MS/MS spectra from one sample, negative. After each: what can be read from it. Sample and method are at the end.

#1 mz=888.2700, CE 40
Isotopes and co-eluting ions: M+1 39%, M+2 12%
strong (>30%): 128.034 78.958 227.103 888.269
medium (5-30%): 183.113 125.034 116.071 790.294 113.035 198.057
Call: By mass alone: 128.034 C5H6NO3-, 116.071 C5H10NO2-. No confident formula. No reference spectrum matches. Retention time: 3.1 min.

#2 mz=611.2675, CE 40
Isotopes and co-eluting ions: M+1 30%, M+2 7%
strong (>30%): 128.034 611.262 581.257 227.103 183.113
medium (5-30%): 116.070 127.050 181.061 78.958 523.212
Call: By mass alone: 128.034 C5H6NO3-, 116.070 C5H10NO2-. No confident formula. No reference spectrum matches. Retention time: 3.2 min.

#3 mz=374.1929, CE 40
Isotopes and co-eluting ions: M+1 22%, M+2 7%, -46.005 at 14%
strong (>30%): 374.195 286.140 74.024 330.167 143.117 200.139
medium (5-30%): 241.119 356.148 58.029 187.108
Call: By mass alone: 74.024 C2H4NO2-, 58.029 C2H4NO-. Ranked ion formulas (unconfirmed): C16H28N3O7- 0.26. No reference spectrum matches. Retention time: 3.2 min.

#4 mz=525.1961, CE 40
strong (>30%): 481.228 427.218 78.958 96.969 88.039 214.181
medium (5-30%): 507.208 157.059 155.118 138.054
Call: Neutral losses: H3PO4 to 427.218. By mass alone: 88.039 C3H6NO2-. No confident formula. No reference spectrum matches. The spectrum may be mixed. Retention time: 3.2 min.

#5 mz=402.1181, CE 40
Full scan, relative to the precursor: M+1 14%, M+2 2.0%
strong (>30%): 134.046
medium (5-30%): 402.117 [C14H21N5O7P- (precursor)] 78.958 [O3P-]
weak (<5%): 267.063 107.035
Call: C14H21N5O7P-; most likely C14H22N5O7P as [M-H]-. No structure assigned. Class: Purine nucleotides. (p = 0.85). Retention time: 3.2 min.

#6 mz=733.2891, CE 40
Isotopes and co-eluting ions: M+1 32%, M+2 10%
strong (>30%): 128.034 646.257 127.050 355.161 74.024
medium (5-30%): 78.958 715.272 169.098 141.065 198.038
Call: Neutral losses: H2O to 715.272. By mass alone: 128.034 C5H6NO3-, 74.024 C2H4NO2-. No confident formula. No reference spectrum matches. Retention time: 3.2 min.

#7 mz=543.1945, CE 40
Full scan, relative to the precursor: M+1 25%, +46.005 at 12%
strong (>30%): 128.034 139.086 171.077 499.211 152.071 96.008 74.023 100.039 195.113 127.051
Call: By mass alone: 128.034 C5H6NO3-, 100.039 C4H6NO2-, 96.008 C4H2NO2-, 74.023 C2H4NO2-. Ranked ion formulas (unconfirmed): C22H31N4O12- 0.24. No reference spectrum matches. Retention time: 3.2 min.

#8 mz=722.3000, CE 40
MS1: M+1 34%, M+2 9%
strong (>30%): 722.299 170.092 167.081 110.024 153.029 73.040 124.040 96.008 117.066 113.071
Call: By mass alone: 113.071 C5H9N2O-, 110.024 C5H4NO2-, 96.008 C4H2NO2-, 73.040 C2H5N2O-. No confident formula. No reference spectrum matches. Retention time: 3.2 min.

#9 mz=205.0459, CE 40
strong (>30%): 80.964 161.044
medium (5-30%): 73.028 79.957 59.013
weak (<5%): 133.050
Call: By mass alone: 73.028 C3H5O2-, 59.013 C2H3O2-. No confident formula. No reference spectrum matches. Retention time: 3.1 min.

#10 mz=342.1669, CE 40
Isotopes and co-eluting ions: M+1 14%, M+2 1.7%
strong (>30%): 298.140 342.167 [C15H24N3O6- (precursor)] 74.024 [C2H4NO2-] 127.050 [C5H7N2O2-] 223.108 [C11H15N2O3-]
medium (5-30%): 141.066 [C6H9N2O2-] 254.150 180.102 [C10H14NO2-] 315.120 82.029 [C4H4NO-]
Call: C15H24N3O6-; most likely C15H25N3O6 as [M-H]-. No structure assigned. (p = 0.97). Retention time: 3.1 min.
Candidates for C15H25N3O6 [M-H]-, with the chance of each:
  CC(C)CC(NC(=O)C1CCC(=O)N1)C(=O)NC(C(=O)O)C(C)O (in silico), p=6%
  CCC(C)C(NC(=O)C1CCC(=O)N1)C(=O)NC(C(=O)O)C(C)O (in silico), p=5%
  not listed, p=89%

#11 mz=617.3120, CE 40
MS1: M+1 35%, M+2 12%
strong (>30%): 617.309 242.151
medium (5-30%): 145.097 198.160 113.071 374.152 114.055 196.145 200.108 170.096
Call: By mass alone: 170.096 C12H12N-, 114.055 C5H8NO2-, 113.071 C5H9N2O-. No confident formula. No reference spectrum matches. Retention time: 3.2 min.

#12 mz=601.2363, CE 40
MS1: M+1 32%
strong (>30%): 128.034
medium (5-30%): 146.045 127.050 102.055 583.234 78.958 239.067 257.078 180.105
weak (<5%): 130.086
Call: By mass alone: 128.034 C5H6NO3-, 102.055 C4H8NO2-. No confident formula. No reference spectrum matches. Retention time: 3.1 min.

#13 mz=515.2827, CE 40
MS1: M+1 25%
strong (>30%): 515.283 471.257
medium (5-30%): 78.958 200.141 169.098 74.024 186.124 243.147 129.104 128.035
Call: By mass alone: 74.024 C2H4NO2-. No confident formula. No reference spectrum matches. Retention time: 3.2 min.

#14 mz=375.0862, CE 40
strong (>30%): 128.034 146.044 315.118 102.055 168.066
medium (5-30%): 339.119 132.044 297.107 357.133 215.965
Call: By mass alone: 128.034 C5H6NO3-, 102.055 C4H8NO2-. Ranked ion formulas (unconfirmed): C14H19N2O8S- 0.30. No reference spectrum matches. The spectrum may be mixed. Retention time: 3.1 min.

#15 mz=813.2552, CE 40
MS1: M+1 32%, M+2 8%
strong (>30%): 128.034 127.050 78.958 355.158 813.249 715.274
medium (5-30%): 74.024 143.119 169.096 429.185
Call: Neutral losses: H3PO4 to 715.274. By mass alone: 74.024 C2H4NO2-. No confident formula. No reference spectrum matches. Retention time: 3.1 min.

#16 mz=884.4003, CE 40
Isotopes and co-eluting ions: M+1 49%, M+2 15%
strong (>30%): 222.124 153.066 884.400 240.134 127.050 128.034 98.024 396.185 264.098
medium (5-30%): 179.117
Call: By mass alone: 128.034 C5H6NO3-, 98.024 C4H4NO2-. No confident formula. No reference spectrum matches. Retention time: 3.1 min.

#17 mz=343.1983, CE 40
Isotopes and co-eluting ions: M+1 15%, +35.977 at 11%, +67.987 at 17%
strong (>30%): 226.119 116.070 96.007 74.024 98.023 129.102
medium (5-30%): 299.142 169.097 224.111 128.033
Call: By mass alone: 116.070 C5H10NO2-, 74.024 C2H4NO2-. Ranked ion formulas (unconfirmed): C15H27N4O5- 0.40. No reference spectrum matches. Retention time: 3.2 min.

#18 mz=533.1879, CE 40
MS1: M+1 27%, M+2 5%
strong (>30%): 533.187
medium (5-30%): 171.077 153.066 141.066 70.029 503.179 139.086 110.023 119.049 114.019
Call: By mass alone: 114.019 C4H4NO3-, 110.023 C5H4NO2-, 70.029 C3H4NO-. Ranked ion formulas (unconfirmed): C24H29N4O10- 0.13. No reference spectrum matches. Retention time: 3.1 min.

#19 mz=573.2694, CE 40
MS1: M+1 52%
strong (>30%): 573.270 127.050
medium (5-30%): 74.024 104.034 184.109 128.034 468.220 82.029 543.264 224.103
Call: By mass alone: 128.034 C5H6NO3-, 104.034 C3H6NO3-, 74.024 C2H4NO2-. No confident formula. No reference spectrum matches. Retention time: 3.2 min.

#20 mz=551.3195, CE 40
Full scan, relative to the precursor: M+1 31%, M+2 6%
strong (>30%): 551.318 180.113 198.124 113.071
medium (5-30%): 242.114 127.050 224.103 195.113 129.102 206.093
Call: By mass alone: 113.071 C5H9N2O-. Ranked ion formulas (unconfirmed): C25H47N2O11- 0.10. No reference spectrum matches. Retention time: 3.2 min.

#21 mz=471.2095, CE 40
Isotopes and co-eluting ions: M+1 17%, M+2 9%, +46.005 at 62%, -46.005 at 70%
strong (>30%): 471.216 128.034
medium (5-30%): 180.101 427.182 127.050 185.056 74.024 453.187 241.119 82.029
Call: By mass alone: 128.034 C5H6NO3-, 74.024 C2H4NO2-. Ranked ion formulas (unconfirmed): C20H31N4O9- 0.11. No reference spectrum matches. Retention time: 3.2 min.

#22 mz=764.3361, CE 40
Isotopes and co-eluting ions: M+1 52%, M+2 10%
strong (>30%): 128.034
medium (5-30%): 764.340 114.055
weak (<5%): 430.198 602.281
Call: By mass alone: 128.034 C5H6NO3-, 114.055 C5H8NO2-. No confident formula. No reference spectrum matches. Retention time: 3.1 min.

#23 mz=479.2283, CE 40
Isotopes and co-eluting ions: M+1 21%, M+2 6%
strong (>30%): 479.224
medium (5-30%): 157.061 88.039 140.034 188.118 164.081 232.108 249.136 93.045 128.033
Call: By mass alone: 140.034 C6H6NO3-, 88.039 C3H6NO2-. No confident formula. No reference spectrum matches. Retention time: 3.2 min.

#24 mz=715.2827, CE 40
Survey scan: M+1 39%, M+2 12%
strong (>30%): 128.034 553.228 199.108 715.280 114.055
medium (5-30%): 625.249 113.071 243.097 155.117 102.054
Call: Neutral losses: C6H10O5 to 553.228. By mass alone: 128.034 C5H6NO3-, 114.055 C5H8NO2-, 113.071 C5H9N2O-, 102.054 C4H8NO2-. No confident formula. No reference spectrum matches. Retention time: 3.2 min.

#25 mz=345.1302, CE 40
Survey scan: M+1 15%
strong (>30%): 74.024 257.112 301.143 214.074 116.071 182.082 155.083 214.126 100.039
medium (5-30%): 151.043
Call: By mass alone: 116.071 C5H10NO2-, 100.039 C4H6NO2-, 74.024 C2H4NO2-. No confident formula. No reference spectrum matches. Retention time: 3.2 min.

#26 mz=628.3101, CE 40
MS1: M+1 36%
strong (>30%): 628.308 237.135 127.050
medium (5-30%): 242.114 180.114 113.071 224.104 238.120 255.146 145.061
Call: By mass alone: 113.071 C5H9N2O-. No confident formula. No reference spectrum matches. Retention time: 3.1 min.

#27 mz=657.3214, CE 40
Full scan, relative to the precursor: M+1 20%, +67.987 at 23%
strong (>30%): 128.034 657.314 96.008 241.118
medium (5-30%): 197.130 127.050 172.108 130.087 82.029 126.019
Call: By mass alone: 128.034 C5H6NO3-, 126.019 C5H4NO3-, 96.008 C4H2NO2-. No confident formula. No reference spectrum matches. Retention time: 3.2 min.

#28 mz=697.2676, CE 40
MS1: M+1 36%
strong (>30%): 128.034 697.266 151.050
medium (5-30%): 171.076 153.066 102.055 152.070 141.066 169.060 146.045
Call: By mass alone: 128.034 C5H6NO3-, 102.055 C4H8NO2-. Ranked ion formulas (unconfirmed): C28H45N2O18- 0.24. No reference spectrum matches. Retention time: 3.1 min.

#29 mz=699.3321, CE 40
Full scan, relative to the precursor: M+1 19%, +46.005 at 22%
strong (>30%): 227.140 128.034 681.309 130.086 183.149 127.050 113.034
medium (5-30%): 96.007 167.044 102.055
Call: By mass alone: 102.055 C4H8NO2-. No confident formula. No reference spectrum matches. Retention time: 3.1 min.

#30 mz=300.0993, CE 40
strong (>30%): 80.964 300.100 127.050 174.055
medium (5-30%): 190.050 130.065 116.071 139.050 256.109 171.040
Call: By mass alone: 130.065 C9H8N-, 116.071 C5H10NO2-. No confident formula. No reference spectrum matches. The spectrum may be mixed. Retention time: 3.2 min.

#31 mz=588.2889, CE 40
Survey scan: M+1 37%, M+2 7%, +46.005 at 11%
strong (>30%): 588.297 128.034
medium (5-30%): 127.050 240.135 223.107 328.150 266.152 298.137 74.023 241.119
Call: By mass alone: 128.034 C5H6NO3-, 74.023 C2H4NO2-. No confident formula. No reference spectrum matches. Retention time: 3.1 min.

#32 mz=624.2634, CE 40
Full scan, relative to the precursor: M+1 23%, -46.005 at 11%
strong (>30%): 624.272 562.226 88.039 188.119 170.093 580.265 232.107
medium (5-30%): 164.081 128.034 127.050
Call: By mass alone: 128.034 C5H6NO3-, 88.039 C3H6NO2-. No confident formula. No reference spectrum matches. Retention time: 3.2 min.

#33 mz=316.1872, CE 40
strong (>30%): 128.034 [C5H6NO3-] 169.069 116.071 [C5H10NO2-] 316.190 129.037 102.055 [C4H8NO2-] 168.064 [C8H10NO3-] 185.165 [C10H21N2O-] 272.133
medium (5-30%): 146.045 [C5H8NO4-]
Call: C14H26N3O5-; most likely C14H27N3O5 as [M-H]-. No structure assigned. This spectrum alone may not be enough to confirm it. (p = 0.70) The spectrum may be mixed. Retention time: 3.2 min.
Candidates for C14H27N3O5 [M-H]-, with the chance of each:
  Ser-Val-Ile, CCC(C)C(NC(=O)C(NC(=O)C(N)CO)C(C)C)C(=O)O, p=8%
  Ser-Val-Leu, CC(C)CC(NC(=O)C(NC(=O)C(N)CO)C(C)C)C(=O)O, p=5%
  not listed, p=87%

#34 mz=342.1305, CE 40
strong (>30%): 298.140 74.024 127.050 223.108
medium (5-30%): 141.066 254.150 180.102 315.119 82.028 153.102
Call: Neutral losses: CO2 to 298.140. Ranked ion formulas (unconfirmed): C14H20N3O7- 0.58. If right, neutral C14H21N3O7, [M-H]-. Under C14H20N3O7-: assigned ions: 315.119 C13H19N2O7-, 298.140 C13H20N3O5-, 254.150 C12H20N3O3-, 223.108 C11H15N2O3-, 180.102 C10H14NO2-, 153.102 C8H13N2O-, 141.066 C6H9N2O2-, 127.050 C5H7N2O2-, 82.028 C4H4NO-, 74.024 C2H4NO2-. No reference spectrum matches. The spectrum may be mixed. Retention time: 3.1 min.
